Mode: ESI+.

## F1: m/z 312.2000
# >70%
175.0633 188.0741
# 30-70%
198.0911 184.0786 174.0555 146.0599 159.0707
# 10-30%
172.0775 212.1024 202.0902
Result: Ion formula probably C20H26NO2+. A better scan would help confirm this. Some main peaks are unassigned, so the spectrum may be mixed. Retention 5.2 min.

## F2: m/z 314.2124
# >70%
314.2133 [precursor]
# 30-70%
159.0685 175.0631 172.0759 [C11H10NO+] 312.2319
# 10-30%
186.0887 162.0563 [C9H8NO2+] 188.0704 [C11H10NO2+] 198.0906 [C13H12NO+]
# <10%
146.0620
Result: C20H28NO2+; most likely C20H27NO2 as [M+H]+. No structure assigned. (p = 0.70). Retention 5.2 min.
Possible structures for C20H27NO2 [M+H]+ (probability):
- 1-hydroxy-2-[(Z)-undec-4-enyl]quinolin-4-one, CCCCCCC=CCCCc1cc(=O)c2ccccc2n1O 7%
- 1-methoxy-3-methyl-2-[(E)-non-2-enyl]quinolin-4-one, CCCCCCC=CCc1c(C)c(=O)c2ccccc2n1OC 5%
- none of these 88%

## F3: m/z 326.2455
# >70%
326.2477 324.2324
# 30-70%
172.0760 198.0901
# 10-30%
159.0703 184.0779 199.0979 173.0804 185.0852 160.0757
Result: C22H32NO+; most likely C22H31NO as [M+H]+. No structure assigned. Retention 5.2 min.

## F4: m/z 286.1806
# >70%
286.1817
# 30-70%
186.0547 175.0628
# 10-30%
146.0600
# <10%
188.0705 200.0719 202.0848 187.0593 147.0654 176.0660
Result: Reads as calcium adduct ion (CaC15H29NNa+). (p = 0.79). Retention 5.2 min.

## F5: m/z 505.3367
# >70%
153.1286 [C10H17O+]
# 30-70%
171.1389 [C10H19O2+]
# 10-30%
135.1182 [C10H15+]
# <10%
154.1320 172.1419 107.0871 [C8H11+] 111.0835
Result: Likely Rha-C10-C10, CCCCCCCC(CC(=O)O)OC(=O)CC(CCCCCCC)OC1OC(C)C(O)C(O)C1O or a close isomer (C26H48O9, [M+H]+). Class: Fatty Acyls. (p = 0.79). Retention 5.3 min.
Possible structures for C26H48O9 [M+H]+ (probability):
- Rha-C10-C10, CCCCCCCC(CC(=O)O)OC(=O)CC(CCCCCCC)OC1OC(C)C(O)C(O)C1O 79%
- none of these 21%

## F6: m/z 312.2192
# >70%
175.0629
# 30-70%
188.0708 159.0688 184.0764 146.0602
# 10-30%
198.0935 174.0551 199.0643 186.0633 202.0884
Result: Reads as calcium adduct ion (CaC16H34NO2+). (p = 0.52). Retention 5.2 min.

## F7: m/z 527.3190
# >70%
527.3199 [precursor]
# 30-70%
381.2609 [C20H38NaO5+] 211.1299 [C10H20NaO3+] 357.1886
# <10%
358.1914 382.2641 187.0554 212.1323 169.0481 177.8741
Result: Likely Rha-C10-C10, CCCCCCCC(CC(=O)O)OC(=O)CC(CCCCCCC)OC1OC(C)C(O)C(O)C1O or a close isomer (C26H48O9, [M+Na]+). Class: Fatty Acyls. (p = 0.79). Retention 5.2 min.
Possible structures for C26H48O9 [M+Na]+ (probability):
- Rha-C10-C10, CCCCCCCC(CC(=O)O)OC(=O)CC(CCCCCCC)OC1OC(C)C(O)C(O)C1O 79%
- none of these 21%

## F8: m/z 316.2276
# >70%
316.2282 [precursor]
# 30-70%
314.2137 159.0687
# 10-30%
175.0648 198.0919
# <10%
188.0690 [C11H10NO2+] 162.0560 [C9H8NO2+] 186.0893 [C12H12NO+] 172.0763 [C11H10NO+] 184.0771
Result: C20H30NO2+; most likely C20H29NO2 as [M+H]+. No structure assigned. Class: Quinolines and derivatives. (p = 0.96). Retention 5.2 min.
Possible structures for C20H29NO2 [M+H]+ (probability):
- 1-hydroxy-2-undecylquinolin-4-one, CCCCCCCCCCCc1cc(=O)c2ccccc2n1O 50%
- 3-hydroxy-2-undecyl-1H-quinolin-4-one, CCCCCCCCCCCc1[nH]c2ccccc2c(=O)c1O 7%
- 2-decyl-1-hydroxy-3-methylquinolin-4-one, CCCCCCCCCCc1c(C)c(=O)c2ccccc2n1O 4%
- none of these 39%

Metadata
Sample origin: Pseudomonas aeruginosa
Instrument: microTOF LC
Preparation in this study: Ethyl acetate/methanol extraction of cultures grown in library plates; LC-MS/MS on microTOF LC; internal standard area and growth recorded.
Sample metadata: strain: PA14; genotype: transposon insertion mutant from library; extract: ethyl acetate/methanol
Study: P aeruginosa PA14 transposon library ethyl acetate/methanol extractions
